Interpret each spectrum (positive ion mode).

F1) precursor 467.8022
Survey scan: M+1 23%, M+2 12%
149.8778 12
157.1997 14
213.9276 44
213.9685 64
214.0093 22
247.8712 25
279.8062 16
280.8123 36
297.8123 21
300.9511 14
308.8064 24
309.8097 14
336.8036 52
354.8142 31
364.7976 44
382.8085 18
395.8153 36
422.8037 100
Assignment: Likely inorganic or metal-containing ion. Eluted at 0.8 min. Energy setting: 40.

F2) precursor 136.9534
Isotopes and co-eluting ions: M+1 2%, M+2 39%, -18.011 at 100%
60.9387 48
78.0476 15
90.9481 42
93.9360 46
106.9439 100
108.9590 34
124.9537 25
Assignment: Likely inorganic or metal-containing ion. Eluted at 0.8 min. Energy setting: 40.

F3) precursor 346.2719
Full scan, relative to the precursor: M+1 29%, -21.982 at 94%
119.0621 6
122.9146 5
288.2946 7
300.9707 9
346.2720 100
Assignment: Tentative composition C20H37NNaO2+. Another ion of the same compound would help confirm this. Eluted at 0.8 min. Energy setting: 40.

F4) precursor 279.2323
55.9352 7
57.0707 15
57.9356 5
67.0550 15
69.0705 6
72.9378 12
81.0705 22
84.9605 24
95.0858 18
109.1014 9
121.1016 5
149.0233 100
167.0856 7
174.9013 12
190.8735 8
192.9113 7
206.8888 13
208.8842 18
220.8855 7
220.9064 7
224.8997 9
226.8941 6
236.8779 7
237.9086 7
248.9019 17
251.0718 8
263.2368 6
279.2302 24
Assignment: Tentative composition C18H31O2+. Much of the strong signal is not assigned to this ion. The spectrum may be mixed. Eluted at 0.8 min. Energy setting: 40.

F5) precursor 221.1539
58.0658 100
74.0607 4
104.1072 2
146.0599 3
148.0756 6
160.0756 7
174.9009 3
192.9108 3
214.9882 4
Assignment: Tentative composition C14H21O2+. This spectrum alone may not be enough to confirm it. The spectrum may be mixed. Eluted at 0.8 min. Energy setting: 40.

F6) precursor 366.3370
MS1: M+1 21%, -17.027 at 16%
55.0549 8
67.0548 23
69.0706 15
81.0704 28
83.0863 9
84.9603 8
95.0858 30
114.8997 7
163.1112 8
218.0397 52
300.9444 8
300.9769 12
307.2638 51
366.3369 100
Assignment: Tentative composition C23H44NO2+. Eluted at 0.8 min. Energy setting: 40.
Assigned peaks: 366.3369: precursor; 307.2638: C20H35O2+; 163.1112: C11H15O+; 95.0858: C7H11+; 83.0863: C6H11+; 81.0704: C6H9+; 69.0706: C5H9+; 67.0548: C5H7+; 55.0549: C4H7+

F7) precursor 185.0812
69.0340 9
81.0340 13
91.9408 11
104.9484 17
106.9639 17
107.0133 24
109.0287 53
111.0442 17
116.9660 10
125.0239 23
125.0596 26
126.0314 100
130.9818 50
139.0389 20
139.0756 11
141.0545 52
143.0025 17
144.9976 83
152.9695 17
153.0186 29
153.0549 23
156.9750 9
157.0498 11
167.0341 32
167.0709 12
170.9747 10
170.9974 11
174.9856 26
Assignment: Tentative composition C9H13O4+. This spectrum alone may not be enough to confirm it. The spectrum may be mixed. Eluted at 0.8 min. Energy setting: 40.
Assigned peaks: 167.0709: C9H11O3+; 157.0498: C7H9O4+; 153.0549: C8H9O3+; 141.0545: C7H9O3+; 139.0756: C8H11O2+; 139.0389: C7H7O3+; 126.0314: C6H6O3+•; 125.0596: C7H9O2+; 125.0239: C6H5O3+; 111.0442: C6H7O2+; 109.0287: C6H5O2+; 81.0340: C5H5O+; 69.0340: C4H5O+

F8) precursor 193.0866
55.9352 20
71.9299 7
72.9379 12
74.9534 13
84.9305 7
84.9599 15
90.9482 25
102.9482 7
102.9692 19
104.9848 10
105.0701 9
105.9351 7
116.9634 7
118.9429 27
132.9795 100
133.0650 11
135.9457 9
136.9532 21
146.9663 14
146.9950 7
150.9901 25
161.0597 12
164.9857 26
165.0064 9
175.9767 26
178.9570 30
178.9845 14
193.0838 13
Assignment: Probably not a sample metabolite as such: calcium adduct ion, CaC6H16N3Na+. The spectrum may be mixed. Eluted at 0.8 min. Energy setting: 40.

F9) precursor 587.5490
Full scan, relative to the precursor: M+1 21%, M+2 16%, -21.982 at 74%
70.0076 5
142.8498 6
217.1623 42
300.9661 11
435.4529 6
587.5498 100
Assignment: The ion is C36H72N2NaO2+. Another ion of the same compound would help confirm this. Eluted at 0.8 min. Energy setting: 40.

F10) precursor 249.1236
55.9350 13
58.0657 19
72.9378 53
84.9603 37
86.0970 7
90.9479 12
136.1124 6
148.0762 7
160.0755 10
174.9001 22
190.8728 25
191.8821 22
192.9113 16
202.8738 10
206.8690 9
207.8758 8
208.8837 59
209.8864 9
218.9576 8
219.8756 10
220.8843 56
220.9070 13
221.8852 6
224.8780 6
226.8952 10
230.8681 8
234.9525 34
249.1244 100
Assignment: Likely inorganic or metal-containing ion. The spectrum may be mixed. Eluted at 0.8 min. Energy setting: 40.

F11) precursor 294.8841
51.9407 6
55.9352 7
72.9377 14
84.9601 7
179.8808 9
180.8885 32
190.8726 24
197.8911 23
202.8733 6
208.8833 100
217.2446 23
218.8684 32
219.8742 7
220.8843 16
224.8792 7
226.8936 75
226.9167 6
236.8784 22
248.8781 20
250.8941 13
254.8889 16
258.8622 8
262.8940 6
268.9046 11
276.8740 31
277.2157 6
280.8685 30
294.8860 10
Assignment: Likely inorganic or metal-containing ion. The spectrum may be mixed. Eluted at 0.8 min. Energy setting: 40.

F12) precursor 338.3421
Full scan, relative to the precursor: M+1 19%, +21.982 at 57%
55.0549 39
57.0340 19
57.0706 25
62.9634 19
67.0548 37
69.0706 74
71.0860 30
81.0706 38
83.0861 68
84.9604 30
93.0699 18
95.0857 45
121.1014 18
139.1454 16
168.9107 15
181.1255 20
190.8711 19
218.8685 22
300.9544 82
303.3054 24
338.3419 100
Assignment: Tentative composition C22H44NO+. Eluted at 0.8 min. Energy setting: 40.
Assigned peaks: 338.3419: precursor; 303.3054: C22H39+; 121.1014: C9H13+; 95.0857: C7H11+; 93.0699: C7H9+; 83.0861: C6H11+; 81.0706: C6H9+; 71.0860: C5H11+; 69.0706: C5H9+; 67.0548: C5H7+; 57.0706: C4H9+; 57.0340: C3H5O+; 55.0549: C4H7+

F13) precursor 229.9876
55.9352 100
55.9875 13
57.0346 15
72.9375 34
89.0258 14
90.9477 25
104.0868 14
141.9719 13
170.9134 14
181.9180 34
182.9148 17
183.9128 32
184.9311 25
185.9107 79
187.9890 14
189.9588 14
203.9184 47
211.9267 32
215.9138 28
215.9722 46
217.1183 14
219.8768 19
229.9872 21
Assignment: Likely inorganic or metal-containing ion. The spectrum may be mixed. Eluted at 0.8 min. Energy setting: 40.

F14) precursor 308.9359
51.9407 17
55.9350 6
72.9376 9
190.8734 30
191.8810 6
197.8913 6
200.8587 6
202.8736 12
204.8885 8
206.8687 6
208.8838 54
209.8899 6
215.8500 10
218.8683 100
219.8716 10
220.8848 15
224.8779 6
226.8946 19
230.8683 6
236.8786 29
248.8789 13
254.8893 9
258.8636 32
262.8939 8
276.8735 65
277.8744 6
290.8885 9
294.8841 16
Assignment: Likely inorganic or metal-containing ion. The spectrum may be mixed. Eluted at 0.8 min. Energy setting: 40.

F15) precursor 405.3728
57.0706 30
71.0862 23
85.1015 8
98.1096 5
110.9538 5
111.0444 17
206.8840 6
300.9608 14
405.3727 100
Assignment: [M+H]+ of C27H48O2; a weak lead is 5-henicosylbenzene-1,3-diol, CCCCCCCCCCCCCCCCCCCCCc1cc(O)cc(O)c1 or something close to it. Eluted at 0.8 min. Energy setting: 40.
Possible structures for C27H48O2 [M+H]+ (probability): 5-henicosylbenzene-1,3-diol, CCCCCCCCCCCCCCCCCCCCCc1cc(O)cc(O)c1 (0.29); 4-henicosoxyphenol, CCCCCCCCCCCCCCCCCCCCCOc1ccc(O)cc1 (0.03); none of these (0.68)
Assigned peaks: 405.3727: precursor; 111.0444: C6H7O2+; 85.1015: C6H13+; 71.0862: C5H11+; 57.0706: C4H9+

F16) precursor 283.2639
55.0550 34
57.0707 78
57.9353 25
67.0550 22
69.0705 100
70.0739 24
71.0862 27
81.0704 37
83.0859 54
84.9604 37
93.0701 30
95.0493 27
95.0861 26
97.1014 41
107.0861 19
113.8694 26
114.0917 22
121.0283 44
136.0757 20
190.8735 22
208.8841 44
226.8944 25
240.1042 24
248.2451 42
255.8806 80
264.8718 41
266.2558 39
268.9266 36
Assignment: Tentative composition C18H35O2+. The spectrum may be mixed. Eluted at 0.8 min. Energy setting: 40.

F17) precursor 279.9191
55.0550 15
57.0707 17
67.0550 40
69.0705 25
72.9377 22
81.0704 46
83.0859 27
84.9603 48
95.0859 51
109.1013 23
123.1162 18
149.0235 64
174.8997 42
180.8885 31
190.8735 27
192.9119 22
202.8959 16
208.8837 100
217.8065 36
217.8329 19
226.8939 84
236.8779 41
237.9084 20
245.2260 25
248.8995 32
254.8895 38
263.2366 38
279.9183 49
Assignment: By mass alone: 69.0705 C5H9+, 67.0550 C5H7+, 57.0707 C4H9+, 55.0550 C4H7+. No confident formula. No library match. The spectrum may be mixed. Eluted at 0.8 min. Energy setting: 40.

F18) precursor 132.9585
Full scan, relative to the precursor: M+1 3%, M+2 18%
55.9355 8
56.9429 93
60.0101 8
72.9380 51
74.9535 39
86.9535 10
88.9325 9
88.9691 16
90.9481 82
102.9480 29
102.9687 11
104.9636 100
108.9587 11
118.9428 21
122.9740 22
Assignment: Likely inorganic or metal-containing ion. Eluted at 0.9 min. Energy setting: 40.

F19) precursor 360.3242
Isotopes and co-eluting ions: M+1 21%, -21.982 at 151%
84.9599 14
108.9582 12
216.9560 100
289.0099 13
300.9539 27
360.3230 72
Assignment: Tentative composition C22H43NNaO+. Another ion of the same compound would help confirm this. Much of the strong signal is not assigned to this ion. Eluted at 0.9 min. Energy setting: 40.

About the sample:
Sample origin: Triticum aestivum
Mass spectrometer: Thermo Q Exactive HF-X Orbitrap
Run details: extract: 80% methanol; material: grain; method: positive polarity, C18; strain: Zhengmai 7698; sample source: wheat grains; chromatography: Reversed phase; Thermo Hypersil GOLD C18 (100 x 2.1mm, 1.9um)
Dataset: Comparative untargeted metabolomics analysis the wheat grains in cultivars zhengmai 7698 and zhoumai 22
